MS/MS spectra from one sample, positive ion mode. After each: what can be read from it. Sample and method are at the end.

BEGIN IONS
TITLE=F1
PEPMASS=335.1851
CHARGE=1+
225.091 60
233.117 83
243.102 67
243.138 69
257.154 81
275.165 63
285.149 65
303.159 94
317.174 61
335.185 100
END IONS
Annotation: Composition C19H27O5+; not identified further. Elutes at 8.6 min.
Fragment ions: m/z 243.138 C16H19O2+ | m/z 257.154 C17H21O2+ | m/z 275.165 C17H23O3+ | m/z 285.149 C18H21O3+ | m/z 335.185 precursor

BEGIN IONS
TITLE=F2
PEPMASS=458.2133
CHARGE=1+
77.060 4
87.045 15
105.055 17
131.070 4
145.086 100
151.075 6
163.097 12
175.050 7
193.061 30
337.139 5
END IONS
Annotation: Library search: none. No confident formula. By mass alone: 145.086 C7H13O3+, 105.055 C4H9O3+, 87.045 C4H7O2+. Elutes at 8.5 min.

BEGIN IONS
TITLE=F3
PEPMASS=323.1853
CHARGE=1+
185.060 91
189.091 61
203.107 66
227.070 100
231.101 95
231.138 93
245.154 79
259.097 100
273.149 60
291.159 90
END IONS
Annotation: Composition C18H27O5+; not identified further. Elutes at 8.9 min.
Fragment ions: m/z 189.091 C12H13O2+ | m/z 203.107 C13H15O2+ | m/z 245.154 C16H21O2+ | m/z 273.149 C17H21O3+ | m/z 291.159 C17H23O4+

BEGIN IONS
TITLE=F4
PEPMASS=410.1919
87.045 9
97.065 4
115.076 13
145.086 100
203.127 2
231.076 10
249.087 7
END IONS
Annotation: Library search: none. No confident formula. By mass alone: 115.076 C6H11O2+, 87.045 C4H7O2+. Elutes at 8.3 min.

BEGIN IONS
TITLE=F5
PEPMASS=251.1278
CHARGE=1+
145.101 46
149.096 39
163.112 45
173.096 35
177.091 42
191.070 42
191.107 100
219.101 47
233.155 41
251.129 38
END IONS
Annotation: Ion C14H19O4+, likely [M+H]+ of C14H18O4; structure open. Elutes at 8.2 min.
Fragment ions: m/z 145.101 C11H13+ | m/z 149.096 C10H13O+ | m/z 163.112 C11H15O+ | m/z 173.096 C12H13O+ | m/z 177.091 C11H13O2+ | m/z 191.070 C11H11O3+ | m/z 191.107 C12H15O2+ | m/z 219.101 C13H15O3+ | m/z 251.129 precursor

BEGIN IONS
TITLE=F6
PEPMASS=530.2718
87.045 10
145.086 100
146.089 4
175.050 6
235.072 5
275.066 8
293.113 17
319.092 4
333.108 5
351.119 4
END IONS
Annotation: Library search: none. No confident formula. By mass alone: 145.086 C7H13O3+, 87.045 C4H7O2+. Elutes at 8.9 min.

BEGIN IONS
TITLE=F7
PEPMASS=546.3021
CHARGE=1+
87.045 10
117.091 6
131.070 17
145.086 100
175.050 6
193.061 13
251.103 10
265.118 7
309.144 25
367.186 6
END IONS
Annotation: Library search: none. No confident formula. By mass alone: 145.086 C7H13O3+, 131.070 C6H11O3+, 117.091 C6H13O2+, 87.045 C4H7O2+. Elutes at 8.5 min.

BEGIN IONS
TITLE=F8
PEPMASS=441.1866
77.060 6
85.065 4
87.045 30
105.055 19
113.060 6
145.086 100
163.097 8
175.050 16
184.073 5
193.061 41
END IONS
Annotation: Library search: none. Formula candidates: C20H29N2O9+, score 0.64. If right, neutral C20H28N2O9, [M+H]+. Under C20H29N2O9+: assigned ions: 193.061 C9H9N2O3+, 175.050 C9H7N2O2+, 163.097 C7H15O4+, 145.086 C7H13O3+, 113.060 C6H9O2+, 105.055 C4H9O3+, 87.045 C4H7O2+, 85.065 C5H9O+, 77.060 C3H9O2+. Elutes at 8.6 min.

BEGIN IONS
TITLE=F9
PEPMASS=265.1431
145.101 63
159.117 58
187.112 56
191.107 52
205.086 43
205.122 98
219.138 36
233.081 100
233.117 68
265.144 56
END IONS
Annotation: Composition C15H21O4+; not identified further. Elutes at 8.5 min.
Fragment ions: m/z 145.101 C11H13+ | m/z 159.117 C12H15+ | m/z 187.112 C13H15O+ | m/z 191.107 C12H15O2+ | m/z 205.086 C12H13O3+ | m/z 205.122 C13H17O2+ | m/z 219.138 C14H19O2+ | m/z 233.117 C14H17O3+ | m/z 265.144 precursor

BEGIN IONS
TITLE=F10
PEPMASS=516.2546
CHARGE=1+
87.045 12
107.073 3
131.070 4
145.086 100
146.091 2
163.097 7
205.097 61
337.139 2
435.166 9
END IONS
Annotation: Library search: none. Formula candidates: C23H38N3O10+, score 0.39. By mass alone: 145.086 C7H13O3+, 87.045 C4H7O2+. Elutes at 8.4 min.

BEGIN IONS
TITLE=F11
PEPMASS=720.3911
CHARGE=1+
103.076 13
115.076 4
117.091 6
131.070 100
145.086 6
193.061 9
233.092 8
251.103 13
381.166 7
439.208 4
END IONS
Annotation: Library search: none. No confident formula. By mass alone: 131.070 C6H11O3+, 117.091 C6H13O2+, 103.076 C5H11O2+. Elutes at 8.9 min.

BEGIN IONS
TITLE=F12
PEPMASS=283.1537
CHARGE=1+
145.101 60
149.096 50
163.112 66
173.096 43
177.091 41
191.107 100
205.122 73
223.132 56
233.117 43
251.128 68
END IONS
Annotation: Ion C15H23O5+, likely [M+H]+ of C15H22O5; structure open. Elutes at 8.3 min.
Fragment ions: m/z 145.101 C11H13+ | m/z 149.096 C10H13O+ | m/z 163.112 C11H15O+ | m/z 173.096 C12H13O+ | m/z 177.091 C11H13O2+ | m/z 191.107 C12H15O2+ | m/z 205.122 C13H17O2+ | m/z 233.117 C14H17O3+ | m/z 251.128 C14H19O4+

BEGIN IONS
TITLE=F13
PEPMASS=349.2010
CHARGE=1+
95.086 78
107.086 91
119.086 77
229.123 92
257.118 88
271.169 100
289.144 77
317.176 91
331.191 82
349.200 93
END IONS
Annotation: Ion C20H29O5+, likely [M+H]+ of C20H28O5; structure open. Elutes at 8.9 min.
Fragment ions: m/z 95.086 C7H11+ | m/z 107.086 C8H11+ | m/z 119.086 C9H11+ | m/z 229.123 C15H17O2+ | m/z 271.169 C18H23O2+ | m/z 289.144 C17H21O4+ | m/z 317.176 C19H25O4+ | m/z 331.191 C20H27O4+ | m/z 349.200 precursor

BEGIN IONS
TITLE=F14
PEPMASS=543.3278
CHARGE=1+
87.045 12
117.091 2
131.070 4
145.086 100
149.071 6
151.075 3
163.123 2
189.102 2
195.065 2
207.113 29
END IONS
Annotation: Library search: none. No confident formula. By mass alone: 145.086 C7H13O3+, 87.045 C4H7O2+. Elutes at 8.7 min.

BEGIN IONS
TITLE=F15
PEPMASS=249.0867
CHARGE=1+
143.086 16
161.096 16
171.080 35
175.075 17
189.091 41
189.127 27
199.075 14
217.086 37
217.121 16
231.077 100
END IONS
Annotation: Ion formula probably C12H13N2O4+. Elutes at 8.3 min.

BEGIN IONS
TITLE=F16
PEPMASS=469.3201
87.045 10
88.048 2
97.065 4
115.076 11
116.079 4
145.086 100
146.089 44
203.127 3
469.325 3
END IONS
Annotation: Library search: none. No confident formula. By mass alone: 145.086 C7H13O3+, 115.076 C6H11O2+, 87.045 C4H7O2+. Elutes at 8.7 min.

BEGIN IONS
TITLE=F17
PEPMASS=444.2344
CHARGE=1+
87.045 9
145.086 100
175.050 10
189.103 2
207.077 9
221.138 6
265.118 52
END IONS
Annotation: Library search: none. No confident formula. By mass alone: 145.086 C7H13O3+, 87.045 C4H7O2+. Elutes at 8.6 min.

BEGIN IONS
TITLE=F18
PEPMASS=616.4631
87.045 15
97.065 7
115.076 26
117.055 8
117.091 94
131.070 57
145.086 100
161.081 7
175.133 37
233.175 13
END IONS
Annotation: [M+NH4]+ of C30H62O11; best candidate, uncertain: PPG (10), CC(O)COC(C)COC(C)COC(C)COC(C)COC(C)COC(C)COC(C)COC(C)COC(C)CO. Elutes at 9.0 min.
Fragment ions: m/z 87.045 C4H7O2+ | m/z 97.065 C6H9O+ | m/z 115.076 C6H11O2+ | m/z 117.055 C5H9O3+ | m/z 117.091 C6H13O2+ | m/z 131.070 C6H11O3+ | m/z 145.086 C7H13O3+ | m/z 161.081 C7H13O4+ | m/z 175.133 C9H19O3+ | m/z 233.175 C12H25O4+
Structure candidates for C30H62O11 [M+NH4]+, most likely first: PPG (10), CC(O)COC(C)COC(C)COC(C)COC(C)COC(C)COC(C)COC(C)COC(C)COC(C)CO, p=0.53 | other, p=0.47

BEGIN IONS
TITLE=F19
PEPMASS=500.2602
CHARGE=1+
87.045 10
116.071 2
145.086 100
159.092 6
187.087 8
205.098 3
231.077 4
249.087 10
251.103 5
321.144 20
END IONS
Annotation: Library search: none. No confident formula. By mass alone: 159.092 C10H11N2+, 145.086 C7H13O3+, 87.045 C4H7O2+. Elutes at 8.5 min.

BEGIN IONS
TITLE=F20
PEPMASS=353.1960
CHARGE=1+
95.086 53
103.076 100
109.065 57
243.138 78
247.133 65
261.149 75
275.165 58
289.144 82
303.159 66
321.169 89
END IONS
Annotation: Ion formula probably C19H29O6+. Elutes at 9.0 min.
Fragment ions: m/z 95.086 C7H11+ | m/z 103.076 C5H11O2+ | m/z 109.065 C7H9O+ | m/z 243.138 C16H19O2+ | m/z 247.133 C15H19O3+ | m/z 261.149 C16H21O3+ | m/z 275.165 C17H23O3+ | m/z 289.144 C17H21O4+ | m/z 303.159 C18H23O4+

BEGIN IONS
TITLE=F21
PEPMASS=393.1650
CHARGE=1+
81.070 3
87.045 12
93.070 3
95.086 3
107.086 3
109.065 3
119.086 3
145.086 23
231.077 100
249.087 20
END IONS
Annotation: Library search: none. Formula candidates: C19H25N2O7+, score 0.47. By mass alone: 145.086 C7H13O3+, 87.045 C4H7O2+. Elutes at 8.3 min.

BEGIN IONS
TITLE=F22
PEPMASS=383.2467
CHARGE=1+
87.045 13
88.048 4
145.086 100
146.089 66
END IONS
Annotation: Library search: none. No confident formula. By mass alone: 145.086 C7H13O3+, 87.045 C4H7O2+. Elutes at 8.4 min.

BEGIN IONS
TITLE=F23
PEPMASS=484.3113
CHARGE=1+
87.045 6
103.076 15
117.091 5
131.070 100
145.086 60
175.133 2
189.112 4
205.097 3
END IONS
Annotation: Ion C22H46NO10+, likely [M+NH4]+ of C22H42O10; structure open. Elutes at 8.5 min.
Fragment ions: m/z 87.045 C4H7O2+ | m/z 103.076 C5H11O2+ | m/z 117.091 C6H13O2+ | m/z 131.070 C6H11O3+ | m/z 145.086 C7H13O3+

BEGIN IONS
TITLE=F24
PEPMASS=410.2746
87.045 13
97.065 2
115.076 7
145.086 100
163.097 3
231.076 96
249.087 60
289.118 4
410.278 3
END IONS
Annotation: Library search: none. No confident formula. By mass alone: 145.086 C7H13O3+, 115.076 C6H11O2+, 87.045 C4H7O2+. Elutes at 8.4 min.

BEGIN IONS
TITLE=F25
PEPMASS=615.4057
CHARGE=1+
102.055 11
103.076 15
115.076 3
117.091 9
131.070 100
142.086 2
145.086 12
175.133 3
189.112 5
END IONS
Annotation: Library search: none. No confident formula. By mass alone: 145.086 C7H13O3+, 131.070 C6H11O3+, 117.091 C6H13O2+, 103.076 C5H11O2+, 102.055 C4H8NO2+. Elutes at 8.6 min.

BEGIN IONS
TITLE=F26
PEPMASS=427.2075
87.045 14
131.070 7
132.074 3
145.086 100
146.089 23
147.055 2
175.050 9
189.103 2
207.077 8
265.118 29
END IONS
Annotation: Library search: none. No confident formula. By mass alone: 145.086 C7H13O3+, 131.070 C6H11O3+, 87.045 C4H7O2+. Elutes at 8.6 min.

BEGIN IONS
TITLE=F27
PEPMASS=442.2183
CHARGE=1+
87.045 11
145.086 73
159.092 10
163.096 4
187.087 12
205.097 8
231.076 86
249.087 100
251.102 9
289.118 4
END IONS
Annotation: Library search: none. No confident formula. By mass alone: 145.086 C7H13O3+, 87.045 C4H7O2+. Elutes at 8.3 min.

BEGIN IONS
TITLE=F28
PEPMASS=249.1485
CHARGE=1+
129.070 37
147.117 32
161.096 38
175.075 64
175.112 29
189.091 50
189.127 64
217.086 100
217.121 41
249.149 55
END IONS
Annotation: Ion C15H21O3+, likely [M+H]+ of C15H20O3; structure open. Elutes at 8.9 min.
Fragment ions: m/z 129.070 C10H9+ | m/z 147.117 C11H15+ | m/z 161.096 C11H13O+ | m/z 175.075 C11H11O2+ | m/z 175.112 C12H15O+ | m/z 189.091 C12H13O2+ | m/z 189.127 C13H17O+ | m/z 249.149 precursor

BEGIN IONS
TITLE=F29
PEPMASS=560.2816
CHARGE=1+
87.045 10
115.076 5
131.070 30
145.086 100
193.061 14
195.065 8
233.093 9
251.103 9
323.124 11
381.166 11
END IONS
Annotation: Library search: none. No confident formula. By mass alone: 145.086 C7H13O3+, 131.070 C6H11O3+, 115.076 C6H11O2+, 87.045 C4H7O2+. Elutes at 8.8 min.

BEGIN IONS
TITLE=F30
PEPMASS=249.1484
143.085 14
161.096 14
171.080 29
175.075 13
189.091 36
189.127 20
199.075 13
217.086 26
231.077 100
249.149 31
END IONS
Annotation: Composition C15H21O3+; not identified further. Elutes at 8.2 min.

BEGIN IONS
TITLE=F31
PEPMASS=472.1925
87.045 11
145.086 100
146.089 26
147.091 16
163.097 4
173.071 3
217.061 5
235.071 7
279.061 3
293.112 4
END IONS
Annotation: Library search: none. No confident formula. By mass alone: 145.086 C7H13O3+, 87.045 C4H7O2+. Elutes at 8.4 min.

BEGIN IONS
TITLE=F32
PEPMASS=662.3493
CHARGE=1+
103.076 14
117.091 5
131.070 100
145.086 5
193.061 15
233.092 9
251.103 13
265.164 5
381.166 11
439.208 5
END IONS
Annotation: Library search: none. No confident formula. By mass alone: 145.086 C7H13O3+, 131.070 C6H11O3+, 117.091 C6H13O2+, 103.076 C5H11O2+. Elutes at 8.4 min.

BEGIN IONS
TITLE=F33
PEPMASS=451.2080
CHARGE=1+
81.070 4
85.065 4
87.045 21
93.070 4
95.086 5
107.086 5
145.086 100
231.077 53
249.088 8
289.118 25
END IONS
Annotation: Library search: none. Formula candidates: C22H31N2O8+, score 0.09. By mass alone: 145.086 C7H13O3+, 95.086 C7H11+, 87.045 C4H7O2+. Elutes at 8.9 min.

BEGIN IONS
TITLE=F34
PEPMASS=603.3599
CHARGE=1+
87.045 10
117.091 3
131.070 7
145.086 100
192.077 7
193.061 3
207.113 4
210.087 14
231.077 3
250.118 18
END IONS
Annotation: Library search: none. No confident formula. By mass alone: 145.086 C7H13O3+, 131.070 C6H11O3+, 87.045 C4H7O2+. Elutes at 8.7 min.

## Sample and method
Source given for the study: environmental samples
Mass spectrometer: Q Exactive
Preparation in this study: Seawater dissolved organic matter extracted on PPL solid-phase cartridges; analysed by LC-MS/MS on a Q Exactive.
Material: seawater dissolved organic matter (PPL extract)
Setting: coastal survey (MBHUI)
Extract: PPL solid phase extraction
Title: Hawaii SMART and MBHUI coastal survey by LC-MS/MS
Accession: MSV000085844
